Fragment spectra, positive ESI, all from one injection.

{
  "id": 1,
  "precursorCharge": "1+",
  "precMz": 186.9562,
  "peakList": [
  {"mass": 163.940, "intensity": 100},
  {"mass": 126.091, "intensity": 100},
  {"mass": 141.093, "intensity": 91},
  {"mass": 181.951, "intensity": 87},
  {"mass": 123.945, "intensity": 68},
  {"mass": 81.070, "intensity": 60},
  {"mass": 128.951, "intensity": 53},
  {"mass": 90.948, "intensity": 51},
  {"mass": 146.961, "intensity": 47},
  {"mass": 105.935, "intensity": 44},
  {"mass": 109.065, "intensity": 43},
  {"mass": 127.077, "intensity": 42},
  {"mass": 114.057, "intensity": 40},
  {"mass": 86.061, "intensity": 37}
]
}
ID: Reads as iron adduct ion (FeC4H5NO4+). Elutes at 0.9 min.

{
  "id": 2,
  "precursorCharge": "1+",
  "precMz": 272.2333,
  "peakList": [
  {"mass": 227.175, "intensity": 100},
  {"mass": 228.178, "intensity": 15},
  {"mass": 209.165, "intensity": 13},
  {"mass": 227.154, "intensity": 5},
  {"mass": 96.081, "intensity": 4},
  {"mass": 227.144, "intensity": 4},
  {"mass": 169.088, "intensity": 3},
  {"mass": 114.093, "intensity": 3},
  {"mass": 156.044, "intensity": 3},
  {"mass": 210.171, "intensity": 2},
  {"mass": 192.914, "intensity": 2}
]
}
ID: Mass differences fit C2H7N to 227.175. Candidate ion formulas, none certain: C14H30N3O2+ (score 0.24, explains 49%). Elutes at 0.9 min.

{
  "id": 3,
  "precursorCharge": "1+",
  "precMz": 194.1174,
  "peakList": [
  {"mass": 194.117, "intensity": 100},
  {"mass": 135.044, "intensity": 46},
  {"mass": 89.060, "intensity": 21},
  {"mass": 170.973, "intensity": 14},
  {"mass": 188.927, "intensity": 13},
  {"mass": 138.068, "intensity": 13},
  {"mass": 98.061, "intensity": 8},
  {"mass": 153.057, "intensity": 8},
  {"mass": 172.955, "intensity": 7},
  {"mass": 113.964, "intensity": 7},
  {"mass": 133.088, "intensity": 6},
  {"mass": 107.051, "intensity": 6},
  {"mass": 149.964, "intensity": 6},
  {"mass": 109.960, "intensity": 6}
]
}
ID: Composition C11H16NO2+; not identified further. Elutes at 0.9 min.

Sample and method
Listed for the study as a whole: Homo sapiens, environmental samples
MS platform: Orbitrap (Q-Exactive)
Study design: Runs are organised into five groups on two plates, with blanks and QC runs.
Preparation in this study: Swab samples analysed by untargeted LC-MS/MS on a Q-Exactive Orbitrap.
Material: swab
